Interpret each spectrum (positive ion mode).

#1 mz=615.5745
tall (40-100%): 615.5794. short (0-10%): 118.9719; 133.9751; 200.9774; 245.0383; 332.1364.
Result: Likely inorganic or metal-containing ion. Estimated probability 0.80. RT 707 s.

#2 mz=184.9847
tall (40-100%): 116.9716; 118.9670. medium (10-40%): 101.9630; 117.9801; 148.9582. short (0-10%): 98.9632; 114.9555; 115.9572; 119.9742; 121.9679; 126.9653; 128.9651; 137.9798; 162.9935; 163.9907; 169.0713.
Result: Likely inorganic or metal-containing ion. Estimated probability 0.80. RT 715 s.

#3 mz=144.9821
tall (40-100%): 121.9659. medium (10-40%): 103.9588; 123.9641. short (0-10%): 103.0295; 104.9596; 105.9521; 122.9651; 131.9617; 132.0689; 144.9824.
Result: Likely inorganic or metal-containing ion. Estimated probability 0.80. RT 727 s.

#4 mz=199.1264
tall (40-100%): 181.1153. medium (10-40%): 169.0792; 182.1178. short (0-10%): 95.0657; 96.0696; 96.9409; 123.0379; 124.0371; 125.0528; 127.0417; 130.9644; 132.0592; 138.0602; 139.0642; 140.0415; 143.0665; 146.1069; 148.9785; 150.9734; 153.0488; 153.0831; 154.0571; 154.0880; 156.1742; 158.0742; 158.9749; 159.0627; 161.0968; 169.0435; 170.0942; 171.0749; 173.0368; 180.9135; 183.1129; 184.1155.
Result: Neutral losses: H2O to 181.1153. RT 731 s.

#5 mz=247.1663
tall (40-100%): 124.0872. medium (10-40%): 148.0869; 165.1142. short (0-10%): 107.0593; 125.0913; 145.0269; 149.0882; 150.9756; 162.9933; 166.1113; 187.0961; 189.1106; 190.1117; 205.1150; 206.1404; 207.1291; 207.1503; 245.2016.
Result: Tentative composition C12H19N6+. Estimated probability 0.74. RT 732 s.
Peak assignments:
  124.0872 = C6H10N3+
  148.0869 = C8H10N3+
  165.1142 = C8H13N4+

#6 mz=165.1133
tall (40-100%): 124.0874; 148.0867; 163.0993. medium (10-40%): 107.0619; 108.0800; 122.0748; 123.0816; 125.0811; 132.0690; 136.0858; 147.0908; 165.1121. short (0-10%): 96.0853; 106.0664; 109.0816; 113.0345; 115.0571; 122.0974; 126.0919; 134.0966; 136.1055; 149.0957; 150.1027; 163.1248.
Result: Composition C8H13N4+; not identified further. This scan alone may not settle the call. Estimated probability 0.98. RT 733 s.
Peak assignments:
  108.0800 = C7H10N+
  124.0874 = C6H10N3+
  125.0811 = C5H9N4+
  132.0690 = C8H8N2+•
  148.0867 = C8H10N3+
  165.1121 = C8H13N4+ (precursor)

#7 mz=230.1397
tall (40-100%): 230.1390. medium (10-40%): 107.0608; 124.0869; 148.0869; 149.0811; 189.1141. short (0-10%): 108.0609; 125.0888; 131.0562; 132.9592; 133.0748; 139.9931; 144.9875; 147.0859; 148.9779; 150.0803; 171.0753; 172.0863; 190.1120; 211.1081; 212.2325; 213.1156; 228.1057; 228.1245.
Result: Tentative composition C12H16N5+. This scan alone may not settle the call. Estimated probability 0.80. RT 735 s.
Peak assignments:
  107.0608 = C6H7N2+
  124.0869 = C6H10N3+
  148.0869 = C8H10N3+
  172.0863 = C10H10N3+
  189.1141 = C10H13N4+
  230.1390 = C12H16N5+ (precursor)

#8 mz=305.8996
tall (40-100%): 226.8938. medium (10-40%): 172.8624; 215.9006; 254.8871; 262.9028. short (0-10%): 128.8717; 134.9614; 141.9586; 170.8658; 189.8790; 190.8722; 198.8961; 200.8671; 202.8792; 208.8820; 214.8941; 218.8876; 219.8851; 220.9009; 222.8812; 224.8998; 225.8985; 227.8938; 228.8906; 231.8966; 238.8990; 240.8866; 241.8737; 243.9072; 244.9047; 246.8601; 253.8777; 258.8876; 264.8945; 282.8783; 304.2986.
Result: Likely inorganic or metal-containing ion. Estimated probability 0.65. RT 739 s.

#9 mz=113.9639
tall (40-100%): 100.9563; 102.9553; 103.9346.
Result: Likely inorganic or metal-containing ion. This scan alone may not settle the call. Estimated probability 0.77. RT 740 s.

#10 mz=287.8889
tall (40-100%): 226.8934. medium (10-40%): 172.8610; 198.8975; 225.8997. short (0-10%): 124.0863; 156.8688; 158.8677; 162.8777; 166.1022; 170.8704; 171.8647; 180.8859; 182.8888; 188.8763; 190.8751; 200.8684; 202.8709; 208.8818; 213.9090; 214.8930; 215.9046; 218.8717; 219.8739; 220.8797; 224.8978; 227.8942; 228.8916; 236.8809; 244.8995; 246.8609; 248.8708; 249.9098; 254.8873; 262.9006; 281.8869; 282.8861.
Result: Likely inorganic or metal-containing ion. Estimated probability 0.80. RT 742 s.

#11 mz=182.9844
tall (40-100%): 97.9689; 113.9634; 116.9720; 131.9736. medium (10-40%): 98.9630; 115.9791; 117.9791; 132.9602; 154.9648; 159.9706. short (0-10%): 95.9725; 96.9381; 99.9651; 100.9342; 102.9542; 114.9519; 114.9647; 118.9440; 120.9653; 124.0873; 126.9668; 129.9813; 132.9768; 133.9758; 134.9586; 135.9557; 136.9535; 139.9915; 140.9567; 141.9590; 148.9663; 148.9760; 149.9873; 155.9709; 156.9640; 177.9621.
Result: Likely inorganic or metal-containing ion. Estimated probability 0.80. RT 743 s.

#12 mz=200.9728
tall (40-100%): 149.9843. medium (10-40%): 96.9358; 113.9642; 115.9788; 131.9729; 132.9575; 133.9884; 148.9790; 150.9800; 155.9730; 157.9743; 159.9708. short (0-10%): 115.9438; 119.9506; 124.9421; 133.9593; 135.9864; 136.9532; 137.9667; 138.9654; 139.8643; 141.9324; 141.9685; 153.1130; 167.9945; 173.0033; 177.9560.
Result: Likely inorganic or metal-containing ion. Estimated probability 0.80. RT 748 s.

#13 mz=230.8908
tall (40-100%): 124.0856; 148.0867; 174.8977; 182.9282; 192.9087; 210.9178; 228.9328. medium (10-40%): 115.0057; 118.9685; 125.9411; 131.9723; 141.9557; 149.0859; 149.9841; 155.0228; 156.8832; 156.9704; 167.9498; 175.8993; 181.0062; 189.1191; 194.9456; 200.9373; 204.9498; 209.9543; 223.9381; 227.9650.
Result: Likely inorganic or metal-containing ion. Estimated probability 0.80. RT 758 s.

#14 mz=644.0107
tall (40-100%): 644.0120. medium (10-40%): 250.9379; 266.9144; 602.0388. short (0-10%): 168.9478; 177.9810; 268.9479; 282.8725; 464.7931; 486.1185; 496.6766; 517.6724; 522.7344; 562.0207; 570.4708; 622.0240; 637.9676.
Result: Likely inorganic or metal-containing ion. Estimated probability 0.80. RT 761 s.

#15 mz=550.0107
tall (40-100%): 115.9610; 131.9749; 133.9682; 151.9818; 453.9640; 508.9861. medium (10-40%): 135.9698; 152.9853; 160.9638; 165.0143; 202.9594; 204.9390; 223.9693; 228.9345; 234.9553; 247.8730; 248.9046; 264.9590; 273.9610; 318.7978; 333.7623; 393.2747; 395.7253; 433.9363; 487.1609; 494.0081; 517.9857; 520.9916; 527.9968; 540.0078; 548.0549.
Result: Likely inorganic or metal-containing ion. Estimated probability 0.80. RT 762 s.

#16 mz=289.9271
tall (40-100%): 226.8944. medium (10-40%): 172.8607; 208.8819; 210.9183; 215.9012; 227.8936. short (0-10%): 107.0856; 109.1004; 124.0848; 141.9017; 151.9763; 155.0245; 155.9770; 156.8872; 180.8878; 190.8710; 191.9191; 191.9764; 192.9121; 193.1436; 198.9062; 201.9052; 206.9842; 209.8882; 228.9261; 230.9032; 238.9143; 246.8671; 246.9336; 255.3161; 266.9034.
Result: Likely inorganic or metal-containing ion. Estimated probability 0.80. RT 763 s.

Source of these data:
Organism listed for the study: Chordata
Instrument: maXis
Extract: methanol (100%)
Material: feces (bile acid extract)
Method: C18 reverse phase, ESI positive, maXis Impact HD
Health: no disease reported
Animal group: reptile
Project: TEST Bile Acids
Keywords: Bile Acids
Accession: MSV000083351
